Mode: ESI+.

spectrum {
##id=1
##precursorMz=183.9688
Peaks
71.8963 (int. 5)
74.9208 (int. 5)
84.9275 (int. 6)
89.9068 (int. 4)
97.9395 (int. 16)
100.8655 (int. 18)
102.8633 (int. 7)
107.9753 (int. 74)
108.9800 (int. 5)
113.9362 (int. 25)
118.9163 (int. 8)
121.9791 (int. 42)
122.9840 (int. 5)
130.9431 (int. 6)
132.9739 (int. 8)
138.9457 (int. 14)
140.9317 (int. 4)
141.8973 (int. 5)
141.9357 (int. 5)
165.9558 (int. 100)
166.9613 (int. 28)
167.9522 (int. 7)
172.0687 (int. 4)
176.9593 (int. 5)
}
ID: Reads as inorganic or metal-containing ion. Estimated probability 0.80. RT 27 s.

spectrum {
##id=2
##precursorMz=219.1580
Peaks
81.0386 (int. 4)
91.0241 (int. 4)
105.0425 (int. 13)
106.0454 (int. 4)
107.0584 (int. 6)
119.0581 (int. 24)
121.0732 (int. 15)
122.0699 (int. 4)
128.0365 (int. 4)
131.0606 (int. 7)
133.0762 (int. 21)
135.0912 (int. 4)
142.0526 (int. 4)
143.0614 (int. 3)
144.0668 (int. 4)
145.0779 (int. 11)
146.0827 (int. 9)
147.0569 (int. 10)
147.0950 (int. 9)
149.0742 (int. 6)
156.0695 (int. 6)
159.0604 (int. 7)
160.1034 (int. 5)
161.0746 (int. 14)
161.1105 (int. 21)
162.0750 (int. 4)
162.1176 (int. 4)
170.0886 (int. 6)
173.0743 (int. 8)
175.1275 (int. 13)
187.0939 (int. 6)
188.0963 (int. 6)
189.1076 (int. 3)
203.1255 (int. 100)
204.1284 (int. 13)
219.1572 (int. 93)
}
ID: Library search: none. Formula: undetermined. RT 30 s.

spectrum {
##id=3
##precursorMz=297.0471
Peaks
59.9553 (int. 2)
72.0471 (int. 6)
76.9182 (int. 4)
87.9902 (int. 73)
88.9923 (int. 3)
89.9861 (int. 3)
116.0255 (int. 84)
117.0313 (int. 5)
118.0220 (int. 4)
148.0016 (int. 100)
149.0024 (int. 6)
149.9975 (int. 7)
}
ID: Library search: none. Candidate ion formulas, none certain: C10H9N4O7+ 0.41. RT 122 s.

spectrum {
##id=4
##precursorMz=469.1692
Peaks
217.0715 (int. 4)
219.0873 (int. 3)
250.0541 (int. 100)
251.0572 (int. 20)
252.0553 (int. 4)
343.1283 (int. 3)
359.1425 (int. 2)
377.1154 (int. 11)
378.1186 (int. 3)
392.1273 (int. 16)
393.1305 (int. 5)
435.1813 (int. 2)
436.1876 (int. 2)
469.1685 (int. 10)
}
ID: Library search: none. Formula: undetermined. RT 309 s.

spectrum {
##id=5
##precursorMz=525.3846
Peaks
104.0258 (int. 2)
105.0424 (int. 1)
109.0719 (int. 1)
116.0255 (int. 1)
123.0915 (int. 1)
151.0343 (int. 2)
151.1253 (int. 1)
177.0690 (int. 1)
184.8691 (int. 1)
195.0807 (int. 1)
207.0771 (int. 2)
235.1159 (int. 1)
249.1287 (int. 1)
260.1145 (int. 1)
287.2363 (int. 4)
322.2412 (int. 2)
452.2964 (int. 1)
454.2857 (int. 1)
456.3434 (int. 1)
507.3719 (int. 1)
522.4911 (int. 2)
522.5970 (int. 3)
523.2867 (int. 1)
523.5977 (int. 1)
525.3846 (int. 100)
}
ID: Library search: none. Formula: undetermined. Mass differences fit H2O to 507.3719. Small ions: 123.0915 C7H11N2+. RT 383 s.

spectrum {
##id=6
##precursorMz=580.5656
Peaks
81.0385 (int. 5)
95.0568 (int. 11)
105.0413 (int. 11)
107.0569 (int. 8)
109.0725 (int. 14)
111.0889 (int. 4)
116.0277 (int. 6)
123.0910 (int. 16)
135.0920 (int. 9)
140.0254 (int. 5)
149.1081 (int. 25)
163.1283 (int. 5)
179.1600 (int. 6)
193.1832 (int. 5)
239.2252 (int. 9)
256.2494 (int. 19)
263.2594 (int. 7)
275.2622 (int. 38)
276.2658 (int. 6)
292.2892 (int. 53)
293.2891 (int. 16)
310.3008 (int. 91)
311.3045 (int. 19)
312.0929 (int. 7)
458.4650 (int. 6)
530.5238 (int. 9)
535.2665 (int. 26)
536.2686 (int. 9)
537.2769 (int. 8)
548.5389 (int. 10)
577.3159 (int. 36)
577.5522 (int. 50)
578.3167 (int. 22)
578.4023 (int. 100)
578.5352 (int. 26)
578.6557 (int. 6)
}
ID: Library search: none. Formula: undetermined. Mass differences fit CH4O to 548.5389. Small ions: 135.0920 C8H11N2+. RT 433 s.

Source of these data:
MS platform: impact HD
Sample metadata: run type: pooled QC
Title: Moorena bouillonii extracts
Repository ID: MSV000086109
